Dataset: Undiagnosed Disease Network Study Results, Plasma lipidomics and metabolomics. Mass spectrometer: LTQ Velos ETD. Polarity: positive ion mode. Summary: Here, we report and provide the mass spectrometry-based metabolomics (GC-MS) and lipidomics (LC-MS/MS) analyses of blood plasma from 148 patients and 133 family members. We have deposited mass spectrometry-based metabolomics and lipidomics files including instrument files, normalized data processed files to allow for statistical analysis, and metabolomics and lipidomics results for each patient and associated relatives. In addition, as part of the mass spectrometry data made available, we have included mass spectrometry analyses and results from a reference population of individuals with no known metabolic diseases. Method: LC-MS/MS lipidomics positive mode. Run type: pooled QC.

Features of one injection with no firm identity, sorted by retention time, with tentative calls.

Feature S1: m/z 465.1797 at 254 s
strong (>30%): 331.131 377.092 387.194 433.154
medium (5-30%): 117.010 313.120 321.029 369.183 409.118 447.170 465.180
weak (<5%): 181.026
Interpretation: Mass differences fit CH4O to 433.154, C4H8 to 409.118. Tentative formulas, best first: C20H35O8P2+, score 0.55. The first would be C20H34O8P2 as [M+H]+. Under C20H35O8P2+: peaks explained: 447.170 C20H33O7P2+, 433.154 C19H31O7P2+, 409.118 C16H27O8P2+, 377.092 C15H23O7P2+, 369.183 C19H30O5P+, 321.029 C11H15O7P2+, 313.120 C15H22O5P+, 181.026 C5H10O5P+.

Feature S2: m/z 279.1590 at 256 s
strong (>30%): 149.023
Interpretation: [M+H]+ of C16H22O4; a weak lead is Dibutyl phthalate, CCCCOC(=O)c1ccccc1C(=O)OCCCC or something close to it. Class: Benzene and substituted derivatives.
Peak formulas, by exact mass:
149.023 C8H5O3+
Candidates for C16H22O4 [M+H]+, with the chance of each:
Dibutyl phthalate, CCCCOC(=O)c1ccccc1C(=O)OCCCC (0.51)
Diisobutyl phthalate, CC(C)COC(=O)c1ccccc1C(=O)OCC(C)C (0.07)
MEHP, CCCCC(CC)COC(=O)c1ccccc1C(=O)O (0.05)
other (0.37)

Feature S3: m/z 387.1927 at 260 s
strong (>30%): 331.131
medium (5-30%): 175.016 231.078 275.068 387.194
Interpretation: Mass differences fit C4H8 to 331.131. Tentative formulas, best first: C19H32O6P+, score 0.41.

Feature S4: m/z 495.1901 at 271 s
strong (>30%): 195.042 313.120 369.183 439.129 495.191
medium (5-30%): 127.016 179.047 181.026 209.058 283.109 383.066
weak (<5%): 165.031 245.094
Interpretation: Mass differences fit C4H8 to 439.129. Tentative formulas, best first: C21H37O9P2+, score 0.83. The first would be C21H36O9P2 as [M+H]+. Under C21H37O9P2+: fragment formulas: 439.129 C17H29O9P2+, 383.066 C13H21O9P2+, 369.183 C19H30O5P+, 313.120 C15H22O5P+, 283.109 C14H20O4P+, 245.094 C11H18O4P+, 209.058 C7H14O5P+, 195.042 C6H12O5P+, 181.026 C5H10O5P+, 179.047 C6H12O4P+, 165.031 C5H10O4P+, 127.016 C2H8O4P+.

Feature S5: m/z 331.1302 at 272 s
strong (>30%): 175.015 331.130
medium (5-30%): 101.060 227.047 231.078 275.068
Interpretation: Best ion formula, uncertain: C15H24O6P+.
Peak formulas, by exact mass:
331.130 C15H24O6P+ precursor
275.068 C11H16O6P+ (C4H8 lost)
231.078 C10H16O4P+
227.047 C10H12O4P+
175.015 C6H8O4P+
101.060 C5H9O2+
Candidates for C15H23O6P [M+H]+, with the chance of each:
CCCCOP(=O)(OCC1(CO)COC1)Oc1ccccc1 (in silico) (0.15)
other (0.85)

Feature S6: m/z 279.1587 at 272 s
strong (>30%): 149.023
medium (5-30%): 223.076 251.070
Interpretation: [M+H]+ of C16H22O4; a weak lead is Dibutyl phthalate, CCCCOC(=O)c1ccccc1C(=O)OCCCC or something close to it.
Peak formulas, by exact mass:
149.023 C8H5O3+
Candidates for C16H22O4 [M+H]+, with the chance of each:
Dibutyl phthalate, CCCCOC(=O)c1ccccc1C(=O)OCCCC (0.50)
Diisobutyl phthalate, CC(C)COC(=O)c1ccccc1C(=O)OCC(C)C (0.07)
MEHP, CCCCC(CC)COC(=O)c1ccccc1C(=O)O (0.05)
other (0.38)

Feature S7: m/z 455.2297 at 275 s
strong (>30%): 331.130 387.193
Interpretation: Likely formula C25H26N8O ([M+H]+, ion C25H27N8O+). A better scan would help confirm this.
Peak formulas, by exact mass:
387.193 C22H23N6O+ (C3H4N2 lost)
331.130 C18H15N6O+

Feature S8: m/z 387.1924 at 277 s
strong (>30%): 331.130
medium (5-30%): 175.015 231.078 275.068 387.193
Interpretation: Best ion formula, uncertain: C22H23N6O+. Possibly formed in the source.
Peak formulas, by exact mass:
387.193 C22H23N6O+ precursor
331.130 C18H15N6O+ (C4H8 lost)

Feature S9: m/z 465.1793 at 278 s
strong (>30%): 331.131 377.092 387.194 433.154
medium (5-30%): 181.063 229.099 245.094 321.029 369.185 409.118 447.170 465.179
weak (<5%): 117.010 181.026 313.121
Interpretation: Mass differences fit CH4O to 433.154, C4H8 to 409.118.

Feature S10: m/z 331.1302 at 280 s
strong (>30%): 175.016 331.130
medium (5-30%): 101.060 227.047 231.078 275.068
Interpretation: Best ion formula, uncertain: C15H24O6P+.
Peak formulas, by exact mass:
331.130 C15H24O6P+ precursor
275.068 C11H16O6P+ (C4H8 lost)
231.078 C10H16O4P+
227.047 C10H12O4P+
175.016 C6H8O4P+
101.060 C5H9O2+
Candidates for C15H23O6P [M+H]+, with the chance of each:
CCCCOP(=O)(OCC1(CO)COC1)Oc1ccccc1 (in silico) (0.15)
other (0.85)

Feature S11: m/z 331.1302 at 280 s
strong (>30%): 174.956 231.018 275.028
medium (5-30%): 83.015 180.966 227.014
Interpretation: Best ion formula, uncertain: C18H15N6O+. Possibly formed in the source. Much of the strong signal is not assigned to this ion.

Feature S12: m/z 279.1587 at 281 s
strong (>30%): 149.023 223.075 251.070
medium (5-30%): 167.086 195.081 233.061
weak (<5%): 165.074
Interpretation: Composition C16H23O4+; not identified further.

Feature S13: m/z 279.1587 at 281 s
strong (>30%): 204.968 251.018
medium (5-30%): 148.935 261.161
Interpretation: Composition C16H23O4+; not identified further. A better scan would help confirm this. Much of the strong signal is not assigned to this ion.

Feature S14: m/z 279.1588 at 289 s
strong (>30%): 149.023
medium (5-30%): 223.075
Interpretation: [M+H]+ of C16H22O4; a weak lead is Dibutyl phthalate, CCCCOC(=O)c1ccccc1C(=O)OCCCC or something close to it. Class: Benzene and substituted derivatives.
Peak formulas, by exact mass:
149.023 C8H5O3+
Candidates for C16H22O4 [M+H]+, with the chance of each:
Dibutyl phthalate, CCCCOC(=O)c1ccccc1C(=O)OCCCC (0.51)
Diisobutyl phthalate, CC(C)COC(=O)c1ccccc1C(=O)OCC(C)C (0.07)
MEHP, CCCCC(CC)COC(=O)c1ccccc1C(=O)O (0.05)
other (0.37)

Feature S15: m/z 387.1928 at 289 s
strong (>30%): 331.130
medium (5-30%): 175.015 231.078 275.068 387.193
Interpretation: Mass differences fit C4H8 to 331.130. Tentative formulas, best first: C19H32O6P+, score 0.33.

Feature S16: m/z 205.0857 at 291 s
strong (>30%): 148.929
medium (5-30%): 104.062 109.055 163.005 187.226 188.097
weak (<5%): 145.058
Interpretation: Best ion formula, uncertain: C12H13O3+. A better scan would help confirm this. Much of the strong signal is not assigned to this ion.

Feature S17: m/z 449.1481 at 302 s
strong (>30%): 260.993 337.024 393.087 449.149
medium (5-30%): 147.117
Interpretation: Mass differences fit C4H8 to 393.087. Low-mass fragments fit 147.117 C11H15+.

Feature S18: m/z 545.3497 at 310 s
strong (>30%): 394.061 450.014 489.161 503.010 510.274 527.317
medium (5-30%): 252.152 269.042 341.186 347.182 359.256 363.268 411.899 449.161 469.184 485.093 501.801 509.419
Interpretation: Best ion formula, uncertain: C31H50N2O4P+. This ion alone may not settle the call. Much of the strong signal is not assigned to this ion.

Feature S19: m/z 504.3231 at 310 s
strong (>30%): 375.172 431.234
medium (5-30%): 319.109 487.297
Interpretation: Best ion formula, uncertain: C29H47NO4P+.
Peak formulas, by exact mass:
487.297 C29H44O4P+ (NH3 lost)
431.234 C25H36O4P+ (C4H11N lost)
375.172 C21H28O4P+
319.109 C17H20O4P+
Candidates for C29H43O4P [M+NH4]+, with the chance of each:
CC(C)(C)c1cc2c(c(C(C)(C)C)c1)OP(=O)(O)Oc1c(cc(C(C)(C)C)cc1C(C)(C)C)C2 (0.47)
other (0.53)

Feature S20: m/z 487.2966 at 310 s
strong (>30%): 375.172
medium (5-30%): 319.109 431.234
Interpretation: Tentatively CC(C)(C)c1cc2c(c(C(C)(C)C)c1)OP(=O)(O)Oc1c(cc(C(C)(C)C)cc1C(C)(C)C)C2 (C29H43O4P, [M+H]+).
Peak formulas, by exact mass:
431.234 C25H36O4P+ (C4H8 lost)
375.172 C21H28O4P+
319.109 C17H20O4P+
Candidates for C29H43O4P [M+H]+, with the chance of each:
CC(C)(C)c1cc2c(c(C(C)(C)C)c1)OP(=O)(O)Oc1c(cc(C(C)(C)C)cc1C(C)(C)C)C2 (0.53)
CC(C)(C)c1ccc2c(C(C)(C)C)c1Cc1c(C(C)(C)C)ccc(c1C(C)(C)C)OP(=O)(O)O2 (0.04)
COP1(=O)Oc2c(cc(C(C)(C)C)cc2C(C)(C)C)-c2cc(C(C)(C)C)cc(C(C)(C)C)c2O1 (0.04)
CC(C)(C)c1cc2c(c(C(C)(C)C)c1)Cc1c(cc(C(C)(C)C)cc1C(C)(C)C)OP(=O)(O)O2 (0.04)
other (0.35)

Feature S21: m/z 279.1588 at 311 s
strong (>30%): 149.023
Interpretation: Likely formula C16H22O4 ([M+H]+, ion C16H23O4+).
Peak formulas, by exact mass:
149.023 C8H5O3+
Candidates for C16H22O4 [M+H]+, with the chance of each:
Dibutyl phthalate, CCCCOC(=O)c1ccccc1C(=O)OCCCC (0.27)
Diisobutyl phthalate, CC(C)COC(=O)c1ccccc1C(=O)OCC(C)C (0.07)
Octyl hydrogen phthalate, CCCCCCCCOC(=O)c1ccccc1C(=O)O (0.07)
other (0.59)

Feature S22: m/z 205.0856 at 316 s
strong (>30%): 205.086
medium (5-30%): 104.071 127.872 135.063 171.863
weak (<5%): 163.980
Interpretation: Best ion formula, uncertain: C12H13O3+. A better scan would help confirm this.

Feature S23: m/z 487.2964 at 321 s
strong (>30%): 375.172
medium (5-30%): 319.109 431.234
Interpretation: Tentatively CC(C)(C)c1cc2c(c(C(C)(C)C)c1)OP(=O)(O)Oc1c(cc(C(C)(C)C)cc1C(C)(C)C)C2 (C29H43O4P, [M+H]+).
Peak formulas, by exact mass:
431.234 C25H36O4P+ (C4H8 lost)
375.172 C21H28O4P+
319.109 C17H20O4P+
Candidates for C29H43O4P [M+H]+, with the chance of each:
CC(C)(C)c1cc2c(c(C(C)(C)C)c1)OP(=O)(O)Oc1c(cc(C(C)(C)C)cc1C(C)(C)C)C2 (0.53)
CC(C)(C)c1ccc2c(C(C)(C)C)c1Cc1c(C(C)(C)C)ccc(c1C(C)(C)C)OP(=O)(O)O2 (0.04)
COP1(=O)Oc2c(cc(C(C)(C)C)cc2C(C)(C)C)-c2cc(C(C)(C)C)cc(C(C)(C)C)c2O1 (0.04)
CC(C)(C)c1cc2c(c(C(C)(C)C)c1)Cc1c(cc(C(C)(C)C)cc1C(C)(C)C)OP(=O)(O)O2 (0.04)
other (0.35)

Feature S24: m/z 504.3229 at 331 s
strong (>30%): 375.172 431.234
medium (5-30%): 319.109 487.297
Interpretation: Best ion formula, uncertain: C29H47NO4P+.
Peak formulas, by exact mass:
487.297 C29H44O4P+ (NH3 lost)
431.234 C25H36O4P+ (C4H11N lost)
375.172 C21H28O4P+
319.109 C17H20O4P+
Candidates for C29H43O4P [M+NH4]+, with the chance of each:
CC(C)(C)c1cc2c(c(C(C)(C)C)c1)OP(=O)(O)Oc1c(cc(C(C)(C)C)cc1C(C)(C)C)C2 (0.47)
other (0.53)

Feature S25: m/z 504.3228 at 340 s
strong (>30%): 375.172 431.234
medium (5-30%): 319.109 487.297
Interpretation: Best ion formula, uncertain: C29H47NO4P+.
Peak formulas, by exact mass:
487.297 C29H44O4P+ (NH3 lost)
431.234 C25H36O4P+ (C4H11N lost)
375.172 C21H28O4P+
319.109 C17H20O4P+
Candidates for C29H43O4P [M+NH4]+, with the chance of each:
CC(C)(C)c1cc2c(c(C(C)(C)C)c1)OP(=O)(O)Oc1c(cc(C(C)(C)C)cc1C(C)(C)C)C2 (0.47)
other (0.53)
